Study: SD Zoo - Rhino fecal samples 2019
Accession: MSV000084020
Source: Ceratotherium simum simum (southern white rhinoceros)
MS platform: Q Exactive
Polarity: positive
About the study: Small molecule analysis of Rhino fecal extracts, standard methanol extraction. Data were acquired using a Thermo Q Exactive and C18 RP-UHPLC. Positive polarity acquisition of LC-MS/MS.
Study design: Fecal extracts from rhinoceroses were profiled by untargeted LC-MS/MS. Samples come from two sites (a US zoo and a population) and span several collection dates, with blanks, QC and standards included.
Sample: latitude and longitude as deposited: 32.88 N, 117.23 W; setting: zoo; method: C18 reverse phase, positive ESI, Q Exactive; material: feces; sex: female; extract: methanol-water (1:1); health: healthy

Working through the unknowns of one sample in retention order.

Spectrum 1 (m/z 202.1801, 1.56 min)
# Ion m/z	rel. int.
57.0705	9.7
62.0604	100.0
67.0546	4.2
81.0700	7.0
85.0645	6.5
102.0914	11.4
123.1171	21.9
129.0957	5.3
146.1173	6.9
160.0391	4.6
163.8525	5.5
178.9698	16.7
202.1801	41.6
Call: [M+H]+ of C11H23NO2, probably 4-Hydroxy-1-(2-hydroxyethyl)-2,2,6,6-tetramethylpiperidine, CC1(C)CC(O)CC(C)(C)N1CCO. Confidence 0.84.
Annotated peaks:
  202.1801: C11H24NO2+ (precursor)
  146.1173: C7H16NO2+ (C4H8 lost)
  123.1171: C9H15+ (C2H9NO2 lost)
  102.0914: C5H12NO+
  85.0645: C5H9O+
  81.0700: C6H9+
  67.0546: C5H7+
  62.0604: C2H8NO+
  57.0705: C4H9+
Chance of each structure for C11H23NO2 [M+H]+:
  0.84 4-Hydroxy-1-(2-hydroxyethyl)-2,2,6,6-tetramethylpiperidine, CC1(C)CC(O)CC(C)(C)N1CCO
  0.16 something else

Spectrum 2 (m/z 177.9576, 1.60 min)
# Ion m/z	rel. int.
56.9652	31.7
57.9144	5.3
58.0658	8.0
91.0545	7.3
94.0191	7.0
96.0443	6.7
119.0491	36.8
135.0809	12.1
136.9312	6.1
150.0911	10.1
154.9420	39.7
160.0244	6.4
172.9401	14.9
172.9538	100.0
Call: Likely inorganic or metal-containing ion. Confidence 0.80.

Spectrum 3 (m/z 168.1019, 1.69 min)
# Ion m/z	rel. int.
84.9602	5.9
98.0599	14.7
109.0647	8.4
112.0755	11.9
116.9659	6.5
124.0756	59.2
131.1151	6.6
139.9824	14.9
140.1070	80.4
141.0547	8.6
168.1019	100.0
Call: Ion C9H14NO2+, likely [M+H]+ of C9H13NO2; structure open. Confidence 0.87.
Annotated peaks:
  168.1019: C9H14NO2+ (precursor)
  140.1070: C8H14NO+ (CO lost)
  124.0756: C7H10NO+ (C2H4O lost)
  112.0755: C6H10NO+ (C3H4O lost)
  109.0647: C7H9O+ (C2H5NO lost)
  98.0599: C5H8NO+ (C4H6O lost)

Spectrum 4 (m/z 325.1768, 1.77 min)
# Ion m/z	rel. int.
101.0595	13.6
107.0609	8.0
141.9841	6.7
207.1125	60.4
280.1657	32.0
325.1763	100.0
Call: Fragments with one fitting formula: 107.0609 C6H7N2+, 101.0595 C5H9O2+.

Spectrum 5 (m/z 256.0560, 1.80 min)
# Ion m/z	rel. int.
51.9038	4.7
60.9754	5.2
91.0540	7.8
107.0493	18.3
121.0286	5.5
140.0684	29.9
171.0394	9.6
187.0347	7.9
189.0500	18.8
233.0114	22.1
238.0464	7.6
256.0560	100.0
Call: Neutral losses: H2O to 238.0464. Fragments with one fitting formula: 91.0540 C7H7+. Possible markers: 91.0540 (benzyl or tropylium).

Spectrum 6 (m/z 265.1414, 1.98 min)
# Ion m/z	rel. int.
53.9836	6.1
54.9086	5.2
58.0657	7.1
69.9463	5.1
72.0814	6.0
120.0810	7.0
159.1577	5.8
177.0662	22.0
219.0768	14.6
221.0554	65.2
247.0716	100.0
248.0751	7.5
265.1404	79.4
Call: Fragments with one fitting formula: 120.0810 C8H10N+, 72.0814 C4H10N+, 58.0657 C3H8N+.

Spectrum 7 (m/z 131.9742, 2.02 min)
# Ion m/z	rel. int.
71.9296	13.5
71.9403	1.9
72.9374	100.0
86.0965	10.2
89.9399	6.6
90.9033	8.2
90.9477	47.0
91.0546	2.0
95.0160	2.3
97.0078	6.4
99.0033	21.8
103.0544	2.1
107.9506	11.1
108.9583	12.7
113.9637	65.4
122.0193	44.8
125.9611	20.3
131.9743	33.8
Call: Likely inorganic or metal-containing ion. Confidence 0.80.

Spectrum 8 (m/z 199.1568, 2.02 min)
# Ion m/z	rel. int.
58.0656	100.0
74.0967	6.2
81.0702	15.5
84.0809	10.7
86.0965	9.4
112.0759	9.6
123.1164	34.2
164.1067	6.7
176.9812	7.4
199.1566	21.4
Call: Fragments with one fitting formula: 123.1164 C9H15+, 112.0759 C6H10NO+, 86.0965 C5H12N+, 84.0809 C5H10N+, 74.0967 C4H12N+, 58.0656 C3H8N+.

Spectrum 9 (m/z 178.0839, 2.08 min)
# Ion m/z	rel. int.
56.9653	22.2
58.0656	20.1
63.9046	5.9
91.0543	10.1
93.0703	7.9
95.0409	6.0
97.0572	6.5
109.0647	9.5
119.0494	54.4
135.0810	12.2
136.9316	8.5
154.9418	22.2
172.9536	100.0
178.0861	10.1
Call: Best ion formula, uncertain: C8H13NNaO2+.

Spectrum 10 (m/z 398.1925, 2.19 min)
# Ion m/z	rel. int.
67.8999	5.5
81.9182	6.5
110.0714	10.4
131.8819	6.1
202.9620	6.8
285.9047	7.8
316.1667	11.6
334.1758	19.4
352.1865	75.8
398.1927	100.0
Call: Best ion formula, uncertain: C18H28N3O7+. Confidence 0.64.
Annotated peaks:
  398.1927: C18H28N3O7+ (precursor)
  352.1865: C17H26N3O5+ (CH2O2 lost)
  334.1758: C17H24N3O4+ (CH2O2 + H2O lost)
  316.1667: C17H22N3O3+ (CH6O4 lost)
  110.0714: C5H8N3+

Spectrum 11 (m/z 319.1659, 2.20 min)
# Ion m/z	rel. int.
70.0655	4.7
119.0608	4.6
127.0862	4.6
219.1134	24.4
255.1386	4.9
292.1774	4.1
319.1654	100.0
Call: Formula candidates: C17H23N2O4+ (87% of fragment height). Fragments with one fitting formula: 119.0608 C7H7N2+, 70.0655 C4H8N+. Possible markers: 70.0655 (proline immonium).

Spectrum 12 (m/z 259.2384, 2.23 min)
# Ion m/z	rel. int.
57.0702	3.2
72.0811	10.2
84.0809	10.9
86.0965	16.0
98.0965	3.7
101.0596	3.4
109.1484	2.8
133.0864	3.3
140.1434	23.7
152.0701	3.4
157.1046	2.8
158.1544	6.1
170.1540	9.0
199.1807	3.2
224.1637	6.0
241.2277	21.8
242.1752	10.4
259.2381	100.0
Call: Ion C14H31N2O2+, likely [M+H]+ of C14H30N2O2; structure open. Confidence 0.85.
Annotated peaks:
  259.2381: C14H31N2O2+ (precursor)
  241.2277: C14H29N2O+ (H2O lost)
  199.1807: C11H23N2O+ (C3H8O lost)
  170.1540: C10H20NO+ (C4H11NO lost)
  158.1544: C9H20NO+
  140.1434: C9H18N+
  101.0596: C5H9O2+
  98.0965: C6H12N+
  86.0965: C5H12N+
  84.0809: C5H10N+
  72.0811: C4H10N+
  57.0702: C4H9+

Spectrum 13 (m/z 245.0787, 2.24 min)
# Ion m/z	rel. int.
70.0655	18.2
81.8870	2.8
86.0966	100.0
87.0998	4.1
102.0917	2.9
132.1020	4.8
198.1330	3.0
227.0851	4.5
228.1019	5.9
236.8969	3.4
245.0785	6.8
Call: Fragments with one fitting formula: 86.0966 C5H12N+, 70.0655 C4H8N+. Possible markers: 86.0966 (leucine or isoleucine immonium), 70.0655 (proline immonium).

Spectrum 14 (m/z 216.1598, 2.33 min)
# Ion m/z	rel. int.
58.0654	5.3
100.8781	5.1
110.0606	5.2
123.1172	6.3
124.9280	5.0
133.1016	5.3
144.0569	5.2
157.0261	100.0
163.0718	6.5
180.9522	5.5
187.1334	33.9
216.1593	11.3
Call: Best ion formula, uncertain: C11H22NO3+. A better scan would help confirm this. Much of the strong signal is not assigned to this ion.

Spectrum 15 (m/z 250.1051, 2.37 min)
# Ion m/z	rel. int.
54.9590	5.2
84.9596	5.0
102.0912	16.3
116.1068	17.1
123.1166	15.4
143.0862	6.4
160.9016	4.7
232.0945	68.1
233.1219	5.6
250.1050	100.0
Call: Ion C11H17NNaO4+, likely [M+Na]+ of C11H17NO4; structure open. Confidence 0.71.
Annotated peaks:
  250.1050: C11H17NNaO4+ (precursor)
  232.0945: C11H15NNaO3+ (H2O lost)
  123.1166: C9H15+
  116.1068: C6H14NO+
  102.0912: C5H12NO+
Chance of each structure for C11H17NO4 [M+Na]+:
  0.16 Dimetofrine, CNCC(O)c1cc(OC)c(O)c(OC)c1
  0.84 something else

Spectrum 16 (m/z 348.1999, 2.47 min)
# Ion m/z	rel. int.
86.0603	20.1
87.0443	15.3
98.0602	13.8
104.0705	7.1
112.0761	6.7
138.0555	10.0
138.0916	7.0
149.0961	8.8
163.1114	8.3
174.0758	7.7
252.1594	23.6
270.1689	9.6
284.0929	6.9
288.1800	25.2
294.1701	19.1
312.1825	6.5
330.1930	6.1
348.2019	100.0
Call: Best ion formula, uncertain: C16H30NO7+. Confidence 0.79.
Annotated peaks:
  348.2019: C16H30NO7+ (precursor)
  294.1701: C16H24NO4+ (3 H2O lost)
  288.1800: C14H26NO5+ (C2H4O2 lost)
  252.1594: C14H22NO3+ (C2H8O4 lost)
  174.0758: C7H12NO4+
  163.1114: C11H15O+
  149.0961: C10H13O+
  138.0916: C8H12NO+
  138.0555: C7H8NO2+
  112.0761: C6H10NO+
  104.0705: C4H10NO2+
  98.0602: C5H8NO+
  87.0443: C4H7O2+
  86.0603: C4H8NO+

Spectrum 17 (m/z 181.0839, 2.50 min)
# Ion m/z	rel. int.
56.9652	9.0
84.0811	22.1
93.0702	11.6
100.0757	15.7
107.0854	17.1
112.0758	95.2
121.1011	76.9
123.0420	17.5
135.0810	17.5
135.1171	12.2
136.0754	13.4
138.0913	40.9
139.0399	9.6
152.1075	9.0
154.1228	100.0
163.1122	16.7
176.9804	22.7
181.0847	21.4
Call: Fragments with one fitting formula: 136.0754 C8H10NO+, 121.1011 C9H13+, 112.0758 C6H10NO+, 107.0854 C8H11+, 100.0757 C5H10NO+.

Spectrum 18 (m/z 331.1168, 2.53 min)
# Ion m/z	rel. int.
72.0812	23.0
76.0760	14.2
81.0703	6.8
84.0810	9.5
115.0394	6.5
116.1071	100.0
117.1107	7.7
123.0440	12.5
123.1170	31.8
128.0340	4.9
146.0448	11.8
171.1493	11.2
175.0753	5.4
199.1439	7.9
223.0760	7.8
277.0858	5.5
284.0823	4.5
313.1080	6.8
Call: Formula candidates: C13H20ClN4O4+ (83% of fragment height). Fragments with one fitting formula: 171.1493 C9H19N2O+, 146.0448 C5H8NO4+, 123.1170 C9H15+, 123.0440 C7H7O2+, 116.1071 C6H14NO+, 115.0394 C5H7O3+, 84.0810 C5H10N+, 81.0703 C6H9+, 76.0760 C3H10NO+, 72.0812 C4H10N+.

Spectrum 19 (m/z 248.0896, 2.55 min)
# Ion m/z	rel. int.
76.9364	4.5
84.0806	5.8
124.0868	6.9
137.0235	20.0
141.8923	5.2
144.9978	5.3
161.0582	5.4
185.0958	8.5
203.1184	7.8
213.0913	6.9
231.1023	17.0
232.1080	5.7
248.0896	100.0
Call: Best ion formula, uncertain: C11H15NNaO4+.

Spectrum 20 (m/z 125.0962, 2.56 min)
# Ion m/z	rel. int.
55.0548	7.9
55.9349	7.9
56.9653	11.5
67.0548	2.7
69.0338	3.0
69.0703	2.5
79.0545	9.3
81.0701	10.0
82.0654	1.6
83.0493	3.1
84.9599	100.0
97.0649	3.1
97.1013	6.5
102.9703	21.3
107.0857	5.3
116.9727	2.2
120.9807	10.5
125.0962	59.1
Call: Ion C8H13O+, likely [M+H]+ of C8H12O; structure open. Much of the strong signal is not assigned to this ion.

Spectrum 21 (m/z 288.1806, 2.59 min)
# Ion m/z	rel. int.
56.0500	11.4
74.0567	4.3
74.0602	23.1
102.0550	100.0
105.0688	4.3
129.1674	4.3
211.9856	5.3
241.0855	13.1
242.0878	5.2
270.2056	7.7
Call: Ion C14H26NO5+, likely [M+H]+ of C14H25NO5; structure open. Class: Carboxylic acids and derivatives. Confidence 0.89.
Annotated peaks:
  102.0550: C4H8NO2+
  74.0602: C3H8NO+
  56.0500: C3H6N+

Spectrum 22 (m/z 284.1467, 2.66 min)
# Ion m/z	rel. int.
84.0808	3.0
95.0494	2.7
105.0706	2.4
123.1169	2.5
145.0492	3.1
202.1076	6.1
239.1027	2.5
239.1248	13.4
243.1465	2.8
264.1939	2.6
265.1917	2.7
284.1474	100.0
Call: Best ion formula, uncertain: C12H23NNaO5+. Confidence 0.51.
Annotated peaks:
  284.1474: C12H23NNaO5+ (precursor)
  239.1248: C11H20NaO4+ (CH3NO lost)
  202.1076: C9H16NO4+ (C3H7NaO lost)
  145.0492: C6H9O4+
  123.1169: C9H15+
  105.0706: C8H9+
  95.0494: C6H7O+
  84.0808: C5H10N+

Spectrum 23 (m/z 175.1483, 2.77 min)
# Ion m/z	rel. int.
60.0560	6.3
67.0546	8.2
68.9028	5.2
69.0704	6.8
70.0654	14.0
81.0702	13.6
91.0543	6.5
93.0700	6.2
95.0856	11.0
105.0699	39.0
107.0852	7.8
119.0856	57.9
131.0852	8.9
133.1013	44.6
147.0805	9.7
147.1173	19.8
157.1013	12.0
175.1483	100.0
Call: Neutral losses: C2H4 to 147.1173, C3H6 to 133.1013, C4H8 to 119.0856, C5H8 to 107.0852. Fragments with one fitting formula: 147.1173 C11H15+, 133.1013 C10H13+, 131.0852 C10H11+, 119.0856 C9H11+, 107.0852 C8H11+, 105.0699 C8H9+, 95.0856 C7H11+, 93.0700 C7H9+, 91.0543 C7H7+, 81.0702 C6H9+, 69.0704 C5H9+, 67.0546 C5H7+.

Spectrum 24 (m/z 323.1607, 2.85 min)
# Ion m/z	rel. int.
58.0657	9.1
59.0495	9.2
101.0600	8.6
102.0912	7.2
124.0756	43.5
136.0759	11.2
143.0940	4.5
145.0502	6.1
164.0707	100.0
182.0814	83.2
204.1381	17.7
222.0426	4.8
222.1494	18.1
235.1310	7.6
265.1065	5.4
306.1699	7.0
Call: Best ion formula, uncertain: C16H23N2O5+. Confidence 0.51.
Annotated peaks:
  265.1065: C14H17O5+ (C2H6N2 lost)
  222.1494: C13H20NO2+
  204.1381: C13H18NO+
  182.0814: C9H12NO3+
  164.0707: C9H10NO2+
  145.0502: C6H9O4+
  136.0759: C8H10NO+
  124.0756: C7H10NO+
  102.0912: C5H12NO+
  101.0600: C5H9O2+
  59.0495: C3H7O+
  58.0657: C3H8N+

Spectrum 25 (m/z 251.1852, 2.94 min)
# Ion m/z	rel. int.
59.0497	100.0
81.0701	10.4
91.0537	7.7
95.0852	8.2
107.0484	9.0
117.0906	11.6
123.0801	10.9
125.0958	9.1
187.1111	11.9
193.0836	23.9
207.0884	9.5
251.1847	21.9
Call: Tentatively Tetrapropylene glycol, CC(O)COC(C)COC(C)COC(C)CO (C12H26O5, [M+H]+). Class: Organooxygen compounds. Confidence 0.63.
Annotated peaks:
  251.1847: C12H27O5+ (precursor)
  125.0958: C8H13O+
  123.0801: C8H11O+
  117.0906: C6H13O2+
  107.0484: C7H7O+
  95.0852: C7H11+
  91.0537: C7H7+
  81.0701: C6H9+
  59.0497: C3H7O+
Chance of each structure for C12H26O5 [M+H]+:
  0.63 Tetrapropylene glycol, CC(O)COC(C)COC(C)COC(C)CO
  0.37 something else
